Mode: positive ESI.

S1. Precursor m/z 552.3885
357.279:999[C24H37O2+] 411.326:526[C28H43O2+] 89.061:373 143.071:361 227.083:282 358.282:266 71.087:240[C5H11+] 339.268:239 105.071:192[C8H9+] 429.337:191[C28H45O3+] 100.113:184 57.071:176[C4H9+] 412.329:167 135.081:154[C9H11O+] 115.039:153[C5H7O3+] 337.252:142 85.102:132[C6H13+] 101.061:126[C5H9O2+] 161.133:124[C12H17+] 73.066:122[C4H9O+] 109.102:121[C8H13+] 215.180:113[C16H23+] 282.278:113 499.345:112[C31H47O5+ (2 H2O + NH3 lost)] 147.117:105[C11H15+] 353.248:104 135.117:96[C10H15+] 321.256:95
Call: Ion C31H54NO7+, likely [M+NH4]+ of C31H50O7; structure open. Estimated probability 0.80. Observed at 948 s.
Possible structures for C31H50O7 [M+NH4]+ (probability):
5% CC(CCC(=O)O)C1CCC2C3C(O)CC4CC(OC(=O)CCCCCC(=O)O)CCC4(C)C3CCC12C (in silico)
5% CC(CCC(=O)O)C1CCC2C3CCC4CC(OC(=O)CCCCCC(=O)O)CCC4(C)C3CC(O)C12C (in silico)
90% something else

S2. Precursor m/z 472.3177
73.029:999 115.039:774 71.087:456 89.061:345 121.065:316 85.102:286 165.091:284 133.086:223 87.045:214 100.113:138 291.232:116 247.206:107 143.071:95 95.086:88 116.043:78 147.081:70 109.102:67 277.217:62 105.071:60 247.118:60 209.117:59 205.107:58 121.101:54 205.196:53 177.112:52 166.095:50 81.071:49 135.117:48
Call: Small ions: 133.086 C6H13O3+, 121.101 C9H13+, 121.065 C8H9O+, 115.039 C5H7O3+, 109.102 C8H13+, 105.071 C8H9+, 100.113 C6H14N+, 95.086 C7H11+, 89.061 C4H9O2+, 87.045 C4H7O2+, 85.102 C6H13+. No formula scored well. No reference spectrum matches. Observed at 946 s.

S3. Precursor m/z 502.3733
89.061:999 133.086:559 121.065:405[C8H9O+] 71.087:380[C5H11+] 165.091:365[C10H13O2+] 87.045:351[C4H7O2+] 291.232:252 85.102:240[C6H13+] 247.206:169[C17H27O+] 57.071:122[C4H9+] 177.113:116 115.039:113[C5H7O3+] 209.117:108[C12H17O3+] 73.029:103[C3H5O2+] 441.297:92 147.081:86[C10H11O+] 149.096:85[C10H13O+] 395.075:57 359.207:56[C18H31O7+] 292.235:55 135.081:47[C9H11O+] 163.112:38 134.090:38 166.095:36 122.069:36 115.076:33 143.071:31 100.113:30
Call: [M+NH4]+ of C27H48O7; a weak lead is CCCCCCCCCc1ccc(OCCOCCOCCOCCOCCOCCO)cc1 or something close to it. Class: Benzene and substituted derivatives. Estimated probability 0.51. Observed at 945 s.
Possible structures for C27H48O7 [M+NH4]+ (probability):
21% CCCCCCC(C)(C)c1ccc(OCCOCCOCCOCCOCCOCCO)cc1
14% CCCCCCCCCc1ccc(OCCOCCOCCOCCOCCOCCO)cc1
65% something else

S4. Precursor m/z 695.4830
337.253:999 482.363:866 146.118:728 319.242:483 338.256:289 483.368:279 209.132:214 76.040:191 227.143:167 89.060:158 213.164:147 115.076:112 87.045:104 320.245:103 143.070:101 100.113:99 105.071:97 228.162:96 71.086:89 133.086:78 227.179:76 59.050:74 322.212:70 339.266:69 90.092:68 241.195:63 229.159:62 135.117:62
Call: Small ions: 135.117 C10H15+, 133.086 C6H13O3+, 115.076 C6H11O2+, 105.071 C8H9+, 100.113 C6H14N+, 90.092 C4H12NO+, 89.060 C4H9O2+, 87.045 C4H7O2+, 76.040 C2H6NO2+, 71.086 C5H11+. Formula candidates: C38H67N2O9+ 0.38. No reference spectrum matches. Observed at 949 s.

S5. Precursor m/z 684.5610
71.087:999[C5H11+] 85.102:775[C6H13+] 89.061:759 57.071:686[C4H9+] 59.050:315[C3H7O+] 117.091:215[C6H13O2+] 100.113:169 97.102:166[C7H13+] 99.118:165[C7H15+] 509.321:162 87.045:148[C4H7O2+] 73.066:147[C4H9O+] 134.097:147 133.086:143 105.070:135[C8H9+] 113.133:135[C8H17+] 90.092:113 69.071:112[C5H9+] 596.375:111 169.195:101[C12H25+] 467.314:93 111.117:90[C8H15+] 115.076:90[C6H11O2+] 454.292:89 597.370:85 83.086:85[C6H11+] 87.081:79[C5H11O+] 55.055:65[C4H7+]
Call: Ion C36H78NO10+, likely [M+NH4]+ of C36H74O10; structure open. Class: Organooxygen compounds. Estimated probability 0.97. Observed at 949 s.
Possible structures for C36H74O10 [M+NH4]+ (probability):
23% CCCCCCCCCCCCOCC(C)OCC(C)OCC(C)OCC(C)OCC(C)OCC(C)OCCOCCOCCO
6% CCCCCCCCCCCCCCCCCCOCCOCCOCCOCCOCCOCCOCCOCCOCCO
4% CCCCCCCCCCCCCCOCC(C)OCC(C)OCC(C)OCC(C)OCCOCCOCCOCCOCCO
67% something else

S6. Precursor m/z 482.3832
411.326:999[C28H43O2+ (H9NO3 lost)] 412.329:342 337.253:240 429.336:123[C28H45O3+ (2 H2O + NH3 lost)] 355.263:116 100.113:109 319.242:105 357.278:95 101.060:87[C5H9O2+] 338.256:76 395.219:74 245.154:72[C16H21O2+] 213.164:71[C16H21+] 358.282:67 71.087:57[C5H11+] 159.117:53[C12H15+] 227.179:52[C17H23+] 227.144:48[C16H19O+] 89.061:47 57.071:44[C4H9+] 115.039:44[C5H7O3+] 241.195:41[C18H25+] 413.332:41 229.159:39 211.148:38 430.340:33 199.149:33 109.102:32
Call: [M+NH4]+ of C28H48O5; a weak lead is CC(CCC(=O)OC(C)(C)C)C1CCC2C3C(O)CC4CC(O)CCC4(C)C3CC(O)C12C or something close to it. Class: Steroids and steroid derivatives. Estimated probability 0.51. Observed at 943 s.

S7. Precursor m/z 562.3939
383.243:999 455.301:893 173.117:664[C9H17O3+] 229.143:608 109.102:556[C8H13+] 301.201:518[C16H29O5+] 186.222:489[C12H28N+] 227.164:328 89.060:262[C4H9O2+] 384.247:256 119.086:246[C9H11+] 456.300:224 100.113:222 155.107:219[C9H15O2+] 527.359:170[C29H51O8+ (H2O + NH3 lost)] 133.086:140[C6H13O3+] 105.070:134[C8H9+] 67.055:133[C5H7+] 299.221:130 118.087:113 302.205:107 101.060:103[C5H9O2+] 73.030:101[C3H5O2+] 135.081:95[C9H11O+] 560.522:93 87.045:88[C4H7O2+] 73.066:85[C4H9O+] 230.147:83
Call: Tentative composition C29H56NO9+. This spectrum alone may not be enough to confirm it. Estimated probability 0.58. Observed at 949 s.

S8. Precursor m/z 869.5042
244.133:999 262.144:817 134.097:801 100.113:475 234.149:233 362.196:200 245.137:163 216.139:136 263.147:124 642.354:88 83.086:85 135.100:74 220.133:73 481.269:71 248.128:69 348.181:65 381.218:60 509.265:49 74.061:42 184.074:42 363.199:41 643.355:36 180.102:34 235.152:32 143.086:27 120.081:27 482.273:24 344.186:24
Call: Small ions: 134.097 C9H12N+, 100.113 C6H14N+, 83.086 C6H11+. No formula scored well. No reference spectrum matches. Observed at 942 s.

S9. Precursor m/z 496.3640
383.294:999[C26H39O2+] 384.298:294 337.253:175 357.279:97 89.061:92 105.071:87[C8H9+] 319.242:85 73.029:74[C3H5O2+] 336.803:71 71.087:68[C5H11+] 358.282:64 213.164:54[C16H21+] 227.143:53[C16H19O+] 426.798:48 318.792:45 338.257:44 87.045:43[C4H7O2+] 159.117:42[C12H15+] 85.102:40 381.801:39 57.071:38 401.305:37 100.113:36 227.179:32 209.133:32 385.301:31 199.149:29 129.091:28
Call: [M+NH4]+ of C28H46O6; a weak lead is CCOC(=O)CCC(C)C1CCC2C3C(O)CC4CC(OC(C)=O)CCC4(C)C3CC(O)C12C or something close to it. Class: Steroids and steroid derivatives. Estimated probability 0.50. Observed at 942 s.
Possible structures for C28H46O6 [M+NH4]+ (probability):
10% CCOC(=O)CCC(C)C1CCC2C3C(O)CC4CC(OC(C)=O)CCC4(C)C3CC(O)C12C
7% CC(CCC(=O)OCC=CCO)C1CCC2C3C(O)CC4CC(O)CCC4(C)C3CC(O)C12C
83% something else

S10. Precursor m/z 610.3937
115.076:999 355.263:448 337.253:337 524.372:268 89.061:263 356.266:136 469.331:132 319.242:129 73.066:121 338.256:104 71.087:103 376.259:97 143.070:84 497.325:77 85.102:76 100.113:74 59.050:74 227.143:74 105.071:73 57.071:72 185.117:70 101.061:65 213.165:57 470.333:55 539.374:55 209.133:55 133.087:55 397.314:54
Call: Small ions: 133.087 C6H13O3+, 115.076 C6H11O2+, 105.071 C8H9+, 101.061 C5H9O2+, 100.113 C6H14N+, 89.061 C4H9O2+, 85.102 C6H13+. No formula scored well. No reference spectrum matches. Observed at 949 s.

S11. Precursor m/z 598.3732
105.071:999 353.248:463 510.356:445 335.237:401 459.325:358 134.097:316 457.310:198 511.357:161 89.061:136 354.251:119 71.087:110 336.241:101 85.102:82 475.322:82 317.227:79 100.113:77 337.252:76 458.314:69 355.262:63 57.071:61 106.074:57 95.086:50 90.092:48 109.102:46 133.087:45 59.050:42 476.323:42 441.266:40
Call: Small ions: 134.097 C9H12N+, 105.071 C8H9+, 100.113 C6H14N+, 89.061 C4H9O2+, 85.102 C6H13+. No formula scored well. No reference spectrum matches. Observed at 948 s.

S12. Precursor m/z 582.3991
115.076:999[C6H11O2+] 89.061:643 337.252:428 379.261:366 496.339:347[C28H48O7+•] 469.331:282[C30H45O4+] 71.087:279[C5H11+] 85.102:194[C6H13+] 209.133:188[C16H17+] 57.071:178[C4H9+] 479.316:157[C31H43O4+] 319.243:140[C24H31+] 73.066:138[C4H9O+] 134.097:133 431.318:123[C27H43O4+] 339.268:123 461.305:120 73.029:113[C3H5O2+] 441.335:112 100.113:110 338.256:100 119.086:98[C9H11+] 197.133:96[C15H17+] 87.045:93[C4H7O2+] 59.050:93[C3H7O+] 439.320:92 133.087:90 380.264:88
Call: Ion C32H56NO8+, likely [M+NH4]+ of C32H52O8; structure open. Another ion of the same compound would help confirm this. Estimated probability 0.80. Observed at 942 s.

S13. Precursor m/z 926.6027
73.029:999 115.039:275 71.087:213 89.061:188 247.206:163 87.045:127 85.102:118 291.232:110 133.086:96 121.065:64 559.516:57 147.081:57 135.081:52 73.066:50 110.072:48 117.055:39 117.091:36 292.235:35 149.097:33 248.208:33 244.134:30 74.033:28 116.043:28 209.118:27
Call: Small ions: 135.081 C9H11O+, 133.086 C6H13O3+, 121.065 C8H9O+, 115.039 C5H7O3+, 89.061 C4H9O2+, 87.045 C4H7O2+, 85.102 C6H13+. No formula scored well. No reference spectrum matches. Observed at 944 s.

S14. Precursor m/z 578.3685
357.279:999[C24H37O2+] 100.113:399 358.283:248 339.268:132 439.322:124[C29H43O3+] 87.045:106[C4H7O2+] 135.117:101[C10H15+] 89.061:99 215.180:97[C16H23+] 321.258:94[C24H33+] 221.154:91[C14H21O2+] 95.086:83[C7H11+] 161.133:83[C12H17+] 275.201:82[C18H27O2+] 247.169:79[C16H23O2+] 81.071:78[C6H9+] 149.133:69[C11H17+] 109.102:68[C8H13+] 121.101:65[C9H13+] 261.185:65 175.148:63[C13H19+] 147.117:61[C11H15+] 163.149:61[C12H19+] 83.086:58[C6H11+] 201.164:51[C15H21+] 73.029:50[C3H5O2+] 71.087:49[C5H11+] 133.086:48
Call: Tentative composition C32H52NO8+. Estimated probability 0.65. Observed at 943 s.

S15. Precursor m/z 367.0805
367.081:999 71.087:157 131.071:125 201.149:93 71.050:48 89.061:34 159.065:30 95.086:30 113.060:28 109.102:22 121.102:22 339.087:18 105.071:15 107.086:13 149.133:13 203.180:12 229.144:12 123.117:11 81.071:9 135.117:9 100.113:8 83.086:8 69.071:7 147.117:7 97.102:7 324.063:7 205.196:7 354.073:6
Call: Tentative composition C20H15O7+. A better scan would help confirm this. Observed at 947 s.

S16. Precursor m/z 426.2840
115.039:999[C5H7O3+] 57.071:731[C4H9+] 121.065:548[C8H9O+] 95.086:476[C7H11+] 73.029:406[C3H5O2+] 165.091:320[C10H13O2+] 81.071:263[C6H9+] 170.154:255[C10H20NO+] 109.102:206[C8H13+] 89.061:206 282.279:188 87.045:185[C4H7O2+] 100.113:162 209.117:154[C12H17O3+] 105.071:144[C8H9+] 133.086:138 339.050:135 311.056:132 107.086:127[C8H11+] 121.102:127[C9H13+] 123.117:116[C9H15+] 83.086:115[C6H11+] 69.071:115[C5H9+] 271.153:115 205.196:112[C15H25+] 149.133:104[C11H17+] 233.191:90[C16H25O+] 135.118:89[C10H15+]
Call: Tentative composition C23H40NO6+. Estimated probability 0.61. Observed at 946 s.

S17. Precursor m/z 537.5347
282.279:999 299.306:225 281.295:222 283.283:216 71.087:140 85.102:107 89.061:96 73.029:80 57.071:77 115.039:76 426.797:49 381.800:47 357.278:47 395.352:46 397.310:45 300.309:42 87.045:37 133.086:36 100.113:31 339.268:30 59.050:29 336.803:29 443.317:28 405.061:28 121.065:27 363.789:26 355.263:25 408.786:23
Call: Ion formula C34H69N2O2+; adduct and structure open. A better scan would help confirm this. Observed at 948 s.

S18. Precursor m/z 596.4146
510.355:999[C29H50O7+•] 105.071:900[C8H9+] 134.097:863 427.321:688 355.263:550 353.247:521 337.252:434 335.237:416 89.061:317 115.076:252[C6H11O2+] 100.113:237 71.087:234[C5H11+] 311.315:230 457.309:221 57.071:214[C4H9+] 90.092:213 85.102:207[C6H13+] 428.324:190 186.222:189[C12H28N+] 117.055:174[C5H9O3+] 310.307:157 319.242:155 356.267:151 234.149:139[C14H20NO2+] 338.256:138 73.066:134[C4H9O+] 245.153:133 262.144:117
Call: Tentative composition C33H58NO8+. Estimated probability 0.75. Observed at 947 s.

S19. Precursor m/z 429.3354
411.326:999[C28H43O2+ (H2O lost)] 389.063:736 337.253:391 412.330:314 101.060:301[C5H9O2+] 245.153:269 355.263:269 319.242:246 213.164:236[C16H21+] 227.143:202[C16H19O+] 100.113:181 109.102:179[C8H13+] 81.071:178[C6H9+] 95.086:176[C7H11+] 159.117:174[C12H15+] 227.179:173 211.148:157[C16H19+] 390.068:154 209.134:152[C16H17+] 87.045:150[C4H7O2+] 57.071:149[C4H9+] 199.149:148[C15H19+] 123.117:132[C9H15+] 107.086:126[C8H11+] 241.195:123[C18H25+] 135.117:120[C10H15+] 121.102:117[C9H13+] 105.071:113[C8H9+]
Call: [M+H-2H2O]+ of C28H48O5; a weak lead is CC(C)COC(=O)CCC(C)C1CCC2C3C(O)CC4CC(O)CCC4(C)C3CC(O)C12C or something close to it. Class: Steroids and steroid derivatives. Estimated probability 0.51. Observed at 943 s.
Possible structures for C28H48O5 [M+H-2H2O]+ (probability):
18% CC(CCC(=O)OC(C)(C)C)C1CCC2C3C(O)CC4CC(O)CCC4(C)C3CC(O)C12C
8% CC(C)COC(=O)CCC(C)C1CCC2C3C(O)CC4CC(O)CCC4(C)C3CC(O)C12C
74% something else

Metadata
Sample origin: Fusarium fujikuroi
Acquired on: Q Exactive
Run details: material: culture extract; treatment: conditioned medium of R. solanacearum GMI1000 (ralsolamycin producer); medium: high-nitrogen ICI medium (60 mM NH4NO3)
Project: Fusarium
